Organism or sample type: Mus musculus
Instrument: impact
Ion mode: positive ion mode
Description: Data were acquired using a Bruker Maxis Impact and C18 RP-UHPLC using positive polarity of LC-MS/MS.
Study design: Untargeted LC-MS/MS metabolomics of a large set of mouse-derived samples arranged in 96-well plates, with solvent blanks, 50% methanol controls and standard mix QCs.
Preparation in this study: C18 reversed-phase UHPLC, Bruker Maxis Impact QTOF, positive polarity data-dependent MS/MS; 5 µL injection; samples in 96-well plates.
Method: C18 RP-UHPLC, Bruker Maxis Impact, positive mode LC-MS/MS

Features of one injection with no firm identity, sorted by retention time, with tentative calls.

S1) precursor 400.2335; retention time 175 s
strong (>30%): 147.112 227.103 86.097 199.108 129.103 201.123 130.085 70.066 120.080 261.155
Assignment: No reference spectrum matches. No formula scored well. By mass alone: 147.112 C6H15N2O2+, 129.103 C6H13N2O+, 86.097 C5H12N+. Possible markers: 86.097 (leucine or isoleucine immonium).

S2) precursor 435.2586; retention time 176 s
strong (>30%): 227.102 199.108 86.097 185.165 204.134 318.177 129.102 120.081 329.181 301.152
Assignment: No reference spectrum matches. No formula scored well. By mass alone: 129.102 C6H13N2O+.

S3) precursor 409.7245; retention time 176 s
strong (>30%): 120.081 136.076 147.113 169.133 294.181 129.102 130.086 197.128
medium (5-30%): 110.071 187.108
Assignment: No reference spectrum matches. No formula scored well. By mass alone: 147.113 C6H15N2O2+, 136.076 C8H10NO+, 110.071 C5H8N3+. Possible markers: 136.076 (tyrosine immonium), 110.071 (histidine immonium).

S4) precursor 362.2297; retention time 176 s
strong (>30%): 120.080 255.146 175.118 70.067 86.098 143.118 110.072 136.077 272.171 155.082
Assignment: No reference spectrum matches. No formula scored well. By mass alone: 143.118 C7H15N2O+.

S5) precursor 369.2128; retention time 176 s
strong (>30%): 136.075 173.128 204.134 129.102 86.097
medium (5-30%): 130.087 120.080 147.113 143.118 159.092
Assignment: Main product ions: 204.134 C8H18N3O3+, 173.128 C8H17N2O2+, 136.075 C8H10NO+, 129.102 C6H13N2O+. Ion formula probably C17H29N4O5+. (p = 0.69)

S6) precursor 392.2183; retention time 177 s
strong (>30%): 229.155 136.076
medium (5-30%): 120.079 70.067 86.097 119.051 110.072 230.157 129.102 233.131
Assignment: Tentatively Tyr-Pro-Ile, CCC(C)C(NC(=O)C1CCCN1C(=O)C(N)Cc1ccc(O)cc1)C(=O)O or a related isomer (C20H29N3O5, [M+H]+). (p = 0.52).
Ranked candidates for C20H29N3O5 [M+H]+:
  0.10 Tyr-Pro-Ile, CCC(C)C(NC(=O)C1CCCN1C(=O)C(N)Cc1ccc(O)cc1)C(=O)O
  0.90 not listed

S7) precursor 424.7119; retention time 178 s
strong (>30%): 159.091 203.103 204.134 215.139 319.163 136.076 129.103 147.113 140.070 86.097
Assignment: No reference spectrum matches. No formula scored well. By mass alone: 159.091 C10H11N2+, 147.113 C6H15N2O2+, 140.070 C7H10NO2+, 136.076 C8H10NO+, 129.103 C6H13N2O+. Possible markers: 159.091 (tryptophan immonium), 136.076 (tyrosine immonium).

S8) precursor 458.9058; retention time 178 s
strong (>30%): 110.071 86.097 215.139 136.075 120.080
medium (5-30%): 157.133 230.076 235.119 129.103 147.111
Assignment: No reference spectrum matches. No formula scored well. By mass alone: 129.103 C6H13N2O+, 110.071 C5H8N3+. Possible markers: 110.071 (histidine immonium).

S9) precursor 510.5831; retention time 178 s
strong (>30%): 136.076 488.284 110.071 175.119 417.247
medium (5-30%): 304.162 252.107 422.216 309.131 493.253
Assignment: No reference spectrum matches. No formula scored well. By mass alone: 136.076 C8H10NO+, 110.071 C5H8N3+. Possible markers: 136.076 (tyrosine immonium), 110.071 (histidine immonium).

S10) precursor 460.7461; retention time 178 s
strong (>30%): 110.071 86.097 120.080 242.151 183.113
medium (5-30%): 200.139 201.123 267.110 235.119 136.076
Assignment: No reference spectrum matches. No formula scored well. By mass alone: 110.071 C5H8N3+, 86.097 C5H12N+. Possible markers: 110.071 (histidine immonium), 86.097 (leucine or isoleucine immonium).

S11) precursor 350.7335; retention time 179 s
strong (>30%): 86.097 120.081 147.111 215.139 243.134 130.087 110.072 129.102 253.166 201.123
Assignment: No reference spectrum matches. No formula scored well. By mass alone: 130.087 C6H12NO2+, 129.102 C6H13N2O+, 110.072 C5H8N3+. Possible markers: 110.072 (histidine immonium).

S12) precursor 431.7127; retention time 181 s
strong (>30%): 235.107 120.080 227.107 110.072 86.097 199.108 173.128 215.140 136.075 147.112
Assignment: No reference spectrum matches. No formula scored well. By mass alone: 173.128 C8H17N2O2+, 147.112 C6H15N2O2+, 110.072 C5H8N3+, 86.097 C5H12N+. Possible markers: 110.072 (histidine immonium), 86.097 (leucine or isoleucine immonium).

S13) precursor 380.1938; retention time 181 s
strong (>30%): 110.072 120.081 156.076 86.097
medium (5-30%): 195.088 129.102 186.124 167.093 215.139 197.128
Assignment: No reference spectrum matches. No formula scored well. By mass alone: 156.076 C6H10N3O2+, 129.102 C6H13N2O+, 86.097 C5H12N+. Possible markers: 86.097 (leucine or isoleucine immonium).

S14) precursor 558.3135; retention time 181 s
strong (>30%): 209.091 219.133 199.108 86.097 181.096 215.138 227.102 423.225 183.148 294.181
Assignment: Fragments: 209.091 C10H13N2O3+, 199.108 C9H15N2O3+, 181.096 C9H13N2O2+, 86.097 C5H12N+. Ion formula probably C25H44N5O9+. (p = 0.56).
Ranked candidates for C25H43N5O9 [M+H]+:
  0.05 CCC(C)C(NC(=O)C1CCCN1C(=O)C(N)CCC(=O)O)C(=O)NC(CC(C)C)C(=O)NC(CO)C(=O)O (in silico)
  0.03 CC(C)CC(NC(=O)C(NC(=O)C1CCCN1C(=O)C(N)C(C)C)C(C)O)C(=O)NC(CCC(=O)O)C(=O)O
  0.03 CC(C)CC(NC(=O)C(CC(C)C)NC(=O)C1CCCN1C(=O)C(N)CCC(=O)O)C(=O)NC(CO)C(=O)O (in silico)
  0.89 not listed

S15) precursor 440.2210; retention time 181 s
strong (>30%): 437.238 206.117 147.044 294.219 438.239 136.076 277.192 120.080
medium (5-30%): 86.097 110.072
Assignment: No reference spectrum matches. No formula scored well. By mass alone: 136.076 C8H10NO+. Possible markers: 136.076 (tyrosine immonium).

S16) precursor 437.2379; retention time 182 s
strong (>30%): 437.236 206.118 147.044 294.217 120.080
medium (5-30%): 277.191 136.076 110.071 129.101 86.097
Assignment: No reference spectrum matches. No formula scored well. By mass alone: 136.076 C8H10NO+, 110.071 C5H8N3+, 86.097 C5H12N+. Possible markers: 136.076 (tyrosine immonium), 110.071 (histidine immonium), 86.097 (leucine or isoleucine immonium).

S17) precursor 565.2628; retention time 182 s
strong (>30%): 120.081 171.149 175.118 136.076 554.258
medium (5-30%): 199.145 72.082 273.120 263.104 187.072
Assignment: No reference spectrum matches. No formula scored well. By mass alone: 171.149 C9H19N2O+, 136.076 C8H10NO+. Possible markers: 136.076 (tyrosine immonium).

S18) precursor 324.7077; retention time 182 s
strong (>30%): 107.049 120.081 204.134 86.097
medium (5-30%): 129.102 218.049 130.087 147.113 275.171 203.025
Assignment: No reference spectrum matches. No formula scored well. By mass alone: 107.049 C7H7O+, 86.097 C5H12N+. Possible markers: 86.097 (leucine or isoleucine immonium).

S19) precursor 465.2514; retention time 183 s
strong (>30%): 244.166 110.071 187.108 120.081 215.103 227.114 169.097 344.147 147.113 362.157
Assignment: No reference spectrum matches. No formula scored well. By mass alone: 147.113 C6H15N2O2+, 110.071 C5H8N3+. Possible markers: 110.071 (histidine immonium).

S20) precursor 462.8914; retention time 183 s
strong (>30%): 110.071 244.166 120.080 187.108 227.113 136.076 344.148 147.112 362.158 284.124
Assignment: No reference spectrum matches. No formula scored well. By mass alone: 136.076 C8H10NO+, 110.071 C5H8N3+. Possible markers: 136.076 (tyrosine immonium), 110.071 (histidine immonium).

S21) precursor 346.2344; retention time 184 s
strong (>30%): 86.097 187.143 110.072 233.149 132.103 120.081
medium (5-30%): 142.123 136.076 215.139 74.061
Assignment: Tentatively Thr-Leu-Ile, CCC(C)C(NC(=O)C(CC(C)C)NC(=O)C(N)C(C)O)C(=O)O or a related isomer (C16H31N3O5, [M+H]+). Likely class: Polypeptides. (p = 0.52)

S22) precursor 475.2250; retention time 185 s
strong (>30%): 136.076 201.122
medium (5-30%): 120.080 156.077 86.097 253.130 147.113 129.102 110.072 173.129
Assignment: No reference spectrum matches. No formula scored well. By mass alone: 156.077 C6H10N3O2+, 136.076 C8H10NO+, 129.102 C6H13N2O+, 110.072 C5H8N3+. Possible markers: 136.076 (tyrosine immonium), 110.072 (histidine immonium).

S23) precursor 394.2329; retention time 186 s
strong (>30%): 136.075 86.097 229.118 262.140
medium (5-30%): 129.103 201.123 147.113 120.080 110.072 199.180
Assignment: Ion formula probably C20H32N3O5+. (p = 0.61)

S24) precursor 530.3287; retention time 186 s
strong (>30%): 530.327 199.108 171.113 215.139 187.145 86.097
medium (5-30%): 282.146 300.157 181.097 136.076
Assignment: Ion formula probably C23H44N7O7+. This scan alone may not settle the call. (p = 0.68)

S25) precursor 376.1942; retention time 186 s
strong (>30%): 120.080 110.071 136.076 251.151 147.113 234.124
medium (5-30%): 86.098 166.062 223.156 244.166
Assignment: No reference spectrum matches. No formula scored well. By mass alone: 147.113 C6H15N2O2+, 136.076 C8H10NO+, 110.071 C5H8N3+. Possible markers: 136.076 (tyrosine immonium), 110.071 (histidine immonium).

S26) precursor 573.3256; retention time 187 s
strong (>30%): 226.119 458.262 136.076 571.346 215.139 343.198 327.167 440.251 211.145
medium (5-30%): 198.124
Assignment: Ion C25H45N6O9+, likely [M+H]+ of C25H44N6O9; structure open. This scan alone may not settle the call. (p = 0.86)

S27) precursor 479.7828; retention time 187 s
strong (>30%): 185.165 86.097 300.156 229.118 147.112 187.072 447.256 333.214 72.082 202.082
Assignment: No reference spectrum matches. No formula scored well. By mass alone: 147.112 C6H15N2O2+.

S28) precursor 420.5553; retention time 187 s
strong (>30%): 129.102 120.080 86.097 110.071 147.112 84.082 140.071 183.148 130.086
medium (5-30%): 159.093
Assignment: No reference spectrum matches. No formula scored well. By mass alone: 147.112 C6H15N2O2+, 140.071 C7H10NO2+, 130.086 C6H12NO2+, 110.071 C5H8N3+, 86.097 C5H12N+. Possible markers: 110.071 (histidine immonium), 86.097 (leucine or isoleucine immonium).

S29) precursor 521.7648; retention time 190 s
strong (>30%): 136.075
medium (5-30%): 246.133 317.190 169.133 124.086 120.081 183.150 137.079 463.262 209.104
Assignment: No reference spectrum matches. No formula scored well. By mass alone: 169.133 C9H17N2O+, 136.075 C8H10NO+, 124.086 C6H10N3+. Possible markers: 136.075 (tyrosine immonium).

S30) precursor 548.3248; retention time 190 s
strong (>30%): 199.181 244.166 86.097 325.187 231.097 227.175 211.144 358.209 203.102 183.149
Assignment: Ion formula probably C27H50NO8S+. This spectrum alone may not be enough to confirm it. Much of the strong signal is not assigned to this ion.

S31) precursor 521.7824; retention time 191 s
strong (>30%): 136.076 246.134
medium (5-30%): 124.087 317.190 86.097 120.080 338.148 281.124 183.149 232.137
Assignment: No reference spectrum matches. No formula scored well. By mass alone: 136.076 C8H10NO+, 124.087 C6H10N3+. Possible markers: 136.076 (tyrosine immonium).

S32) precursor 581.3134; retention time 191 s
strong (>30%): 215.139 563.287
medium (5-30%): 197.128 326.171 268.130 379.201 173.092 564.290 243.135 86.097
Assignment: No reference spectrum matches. No formula scored well. By mass alone: 173.092 C7H13N2O3+.

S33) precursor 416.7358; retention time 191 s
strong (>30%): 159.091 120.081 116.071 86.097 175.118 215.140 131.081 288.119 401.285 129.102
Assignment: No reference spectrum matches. No formula scored well. By mass alone: 131.081 C5H11N2O2+, 129.102 C6H13N2O+, 116.071 C5H10NO2+.

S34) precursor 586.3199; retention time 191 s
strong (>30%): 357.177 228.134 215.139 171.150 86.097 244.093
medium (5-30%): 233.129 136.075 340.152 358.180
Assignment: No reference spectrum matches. No formula scored well. By mass alone: 171.150 C9H19N2O+.
